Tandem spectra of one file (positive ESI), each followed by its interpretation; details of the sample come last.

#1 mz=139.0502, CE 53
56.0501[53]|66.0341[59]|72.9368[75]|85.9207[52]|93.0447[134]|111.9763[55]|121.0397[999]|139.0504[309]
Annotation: [M+H]+ of C6H6N2O2; probably Urocanic acid, O=C(O)C=Cc1cnc[nH]1 or a near isomer. Likely class: Azoles. The spectrum may be mixed. Elutes at 582 s.
Peaks: 139.0504 precursor; 121.0397 C6H5N2O+ (loss of H2O); 93.0447 C5H5N2+ (loss of CH2O2); 66.0341 C4H4N+ (loss of C2H3NO2); 56.0501 C3H6N+ (loss of C3HNO2)
Ranked candidates for C6H6N2O2 [M+H]+: Urocanic acid, O=C(O)C=Cc1cnc[nH]1: 39%; none of these: 61%

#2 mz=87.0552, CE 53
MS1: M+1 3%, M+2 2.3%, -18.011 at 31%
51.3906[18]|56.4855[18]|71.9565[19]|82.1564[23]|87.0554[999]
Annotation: The ion is C3H7N2O+. May be an in-source fragment. Elutes at 584 s.

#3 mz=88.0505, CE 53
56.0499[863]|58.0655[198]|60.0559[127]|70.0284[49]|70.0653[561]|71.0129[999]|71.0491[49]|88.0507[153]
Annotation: Not annotated. The spectrum may be mixed. Elutes at 584 s.

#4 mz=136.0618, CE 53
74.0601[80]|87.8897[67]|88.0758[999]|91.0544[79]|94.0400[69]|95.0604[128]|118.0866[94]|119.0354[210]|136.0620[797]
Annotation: Ion formula probably C5H6N5+. The spectrum may be mixed. Elutes at 585 s.

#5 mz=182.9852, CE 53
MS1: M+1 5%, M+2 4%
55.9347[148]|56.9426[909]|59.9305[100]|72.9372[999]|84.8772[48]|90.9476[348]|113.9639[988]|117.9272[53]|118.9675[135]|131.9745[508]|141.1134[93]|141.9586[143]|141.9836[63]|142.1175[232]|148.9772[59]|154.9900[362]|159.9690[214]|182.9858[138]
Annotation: Likely inorganic or metal-containing ion. Elutes at 588 s.

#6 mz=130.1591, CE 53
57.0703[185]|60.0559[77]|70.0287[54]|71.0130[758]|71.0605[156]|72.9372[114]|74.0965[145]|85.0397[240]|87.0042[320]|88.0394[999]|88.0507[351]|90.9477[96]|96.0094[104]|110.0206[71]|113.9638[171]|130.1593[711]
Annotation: The ion is C8H20N+. Some main peaks are unassigned, so the spectrum may be mixed. The spectrum may be mixed. Elutes at 588 s.

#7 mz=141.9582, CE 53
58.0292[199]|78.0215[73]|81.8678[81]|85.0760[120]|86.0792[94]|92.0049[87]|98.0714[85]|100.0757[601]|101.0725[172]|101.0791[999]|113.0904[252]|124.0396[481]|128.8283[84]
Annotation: Unassigned. The spectrum may be mixed. Elutes at 588 s.

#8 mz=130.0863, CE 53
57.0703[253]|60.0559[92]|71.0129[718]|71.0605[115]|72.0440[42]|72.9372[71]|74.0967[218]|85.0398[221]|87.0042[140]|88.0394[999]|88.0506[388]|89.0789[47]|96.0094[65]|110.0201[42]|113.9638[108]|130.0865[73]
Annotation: Likely formula C6H11NO2 ([M+H]+, ion C6H12NO2+). This scan alone may not settle the call. The spectrum may be mixed. Elutes at 591 s.
Peaks: 130.0865 precursor; 88.0394 C3H6NO2+ (loss of C3H6); 74.0967 C4H12N+ (loss of C2O2); 72.0440 C3H6NO+ (loss of C3H6O); 71.0129 C3H3O2+ (loss of C3H9N); 57.0703 C4H9+ (loss of C2H3NO2)
Ranked candidates for C6H11NO2 [M+H]+: 2-imino-4-methylpentanoic acid, CC(C)CC(=N)C(=O)O: 6%; 3-oxo-N-propan-2-ylpropanamide, CC(C)NC(=O)CC=O: 5%; 3-(propylamino)prop-2-enoic acid, CCCNC=CC(=O)O: 4%; none of these: 85%

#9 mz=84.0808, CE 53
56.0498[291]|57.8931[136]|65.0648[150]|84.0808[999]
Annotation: Likely formula C5H9N ([M+H]+, ion C5H10N+). The spectrum may be mixed. Elutes at 591 s.
Peaks: 84.0808 precursor; 56.0498 C3H6N+ (loss of C2H4)
Ranked candidates for C5H9N [M+H]+: Pentanenitrile, CCCCC#N: 25%; 2-Methylbutyronitrile, CCC(C)C#N: 3%; none of these: 72%

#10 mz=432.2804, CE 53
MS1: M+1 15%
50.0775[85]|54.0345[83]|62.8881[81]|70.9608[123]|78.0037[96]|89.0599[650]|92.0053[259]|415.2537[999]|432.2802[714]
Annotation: [M+NH4]+ of C18H38O10; probably Nonaethylene glycol, OCCOCCOCCOCCOCCOCCOCCOCCOCCO or a near isomer. Elutes at 592 s.
Peaks: 432.2802 precursor; 415.2537 C18H39O10+ (loss of NH3); 89.0599 C4H9O2+
Ranked candidates for C18H38O10 [M+NH4]+: Nonaethylene glycol, OCCOCCOCCOCCOCCOCCOCCOCCOCCO: 26%; none of these: 74%

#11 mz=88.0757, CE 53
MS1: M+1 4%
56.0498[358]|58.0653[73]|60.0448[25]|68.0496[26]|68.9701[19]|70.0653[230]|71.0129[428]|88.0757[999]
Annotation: Likely formula C4H9NO ([M+H]+, ion C4H10NO+). This scan alone may not settle the call. Elutes at 594 s.
Peaks: 88.0757 precursor; 70.0653 C4H8N+ (loss of H2O); 60.0448 C2H6NO+ (loss of C2H4); 58.0653 C3H8N+ (loss of CH2O); 56.0498 C3H6N+ (loss of CH4O)
Ranked candidates for C4H9NO [M+H]+: 2-(1-Aziridinyl)ethanol, OCCN1CC1: 15%; pyrrolidin-3-ol, OC1CCNC1: 5%; Morpholine, C1COCCN1: 5%; 3-aminobutan-2-one, CC(=O)C(C)N: 3%; none of these: 72%

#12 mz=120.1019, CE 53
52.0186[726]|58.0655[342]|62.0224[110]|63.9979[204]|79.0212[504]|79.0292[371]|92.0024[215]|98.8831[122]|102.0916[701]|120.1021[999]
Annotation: Likely formula C5H13NO2 ([M+H]+, ion C5H14NO2+). The spectrum may be mixed. Elutes at 597 s.

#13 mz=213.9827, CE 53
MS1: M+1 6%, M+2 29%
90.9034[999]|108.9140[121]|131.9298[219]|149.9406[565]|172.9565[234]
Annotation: Likely inorganic or metal-containing ion. Elutes at 597 s.

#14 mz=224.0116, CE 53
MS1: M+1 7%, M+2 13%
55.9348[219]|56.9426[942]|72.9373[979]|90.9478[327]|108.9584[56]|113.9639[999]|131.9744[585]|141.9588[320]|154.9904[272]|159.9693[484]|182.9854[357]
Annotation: Likely inorganic or metal-containing ion. Elutes at 597 s.

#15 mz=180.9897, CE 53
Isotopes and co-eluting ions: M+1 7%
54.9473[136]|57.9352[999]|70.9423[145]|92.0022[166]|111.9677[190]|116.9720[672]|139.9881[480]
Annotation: Likely inorganic or metal-containing ion. Elutes at 598 s.

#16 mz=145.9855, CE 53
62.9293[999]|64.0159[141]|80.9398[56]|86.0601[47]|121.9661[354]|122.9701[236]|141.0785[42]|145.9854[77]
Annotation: Likely inorganic or metal-containing ion. Elutes at 598 s.

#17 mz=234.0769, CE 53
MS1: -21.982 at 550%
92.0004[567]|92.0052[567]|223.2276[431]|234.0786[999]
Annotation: The ion is C7H17NNaO4S+. This ion alone may not settle the call. Some main peaks are unassigned, so the spectrum may be mixed. Elutes at 598 s.

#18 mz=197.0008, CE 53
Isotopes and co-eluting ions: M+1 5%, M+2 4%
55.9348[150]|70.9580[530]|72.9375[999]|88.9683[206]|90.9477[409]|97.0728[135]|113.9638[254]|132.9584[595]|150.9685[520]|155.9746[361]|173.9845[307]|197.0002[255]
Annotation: Likely inorganic or metal-containing ion. Elutes at 600 s.

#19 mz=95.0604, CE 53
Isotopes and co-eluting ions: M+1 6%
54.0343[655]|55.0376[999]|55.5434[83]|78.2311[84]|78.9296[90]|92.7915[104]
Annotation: Ion formula probably C5H7N2+. Some main peaks are unassigned, so the spectrum may be mixed. Elutes at 601 s.

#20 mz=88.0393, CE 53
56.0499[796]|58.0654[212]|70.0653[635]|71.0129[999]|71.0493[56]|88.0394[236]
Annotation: The ion is C3H6NO2+. The spectrum may be mixed. Elutes at 601 s.

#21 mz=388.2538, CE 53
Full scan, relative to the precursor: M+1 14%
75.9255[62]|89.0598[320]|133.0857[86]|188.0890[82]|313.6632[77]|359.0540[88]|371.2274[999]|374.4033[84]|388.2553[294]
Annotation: [M+NH4]+ of C16H34O9; probably Octaethylene glycol, OCCOCCOCCOCCOCCOCCOCCOCCO or a near isomer. Likely class: Organooxygen compounds. Elutes at 601 s.
Peaks: 388.2553 precursor; 371.2274 C16H35O9+ (loss of NH3); 133.0857 C6H13O3+; 89.0598 C4H9O2+
Ranked candidates for C16H34O9 [M+NH4]+: Octaethylene glycol, OCCOCCOCCOCCOCCOCCOCCOCCO: 44%; none of these: 56%

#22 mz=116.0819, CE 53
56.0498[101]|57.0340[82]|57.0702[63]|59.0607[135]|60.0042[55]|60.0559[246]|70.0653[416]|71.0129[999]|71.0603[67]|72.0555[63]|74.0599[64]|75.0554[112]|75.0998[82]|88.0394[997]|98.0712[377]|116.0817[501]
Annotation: Ion formula probably C4H10N3O+. This spectrum alone may not be enough to confirm it. The spectrum may be mixed. Elutes at 601 s.

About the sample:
MS platform: Thermo Q Exactive Orbitrap
Study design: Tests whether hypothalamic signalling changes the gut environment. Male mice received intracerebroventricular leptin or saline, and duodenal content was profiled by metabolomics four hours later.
Run type: blank
Dataset: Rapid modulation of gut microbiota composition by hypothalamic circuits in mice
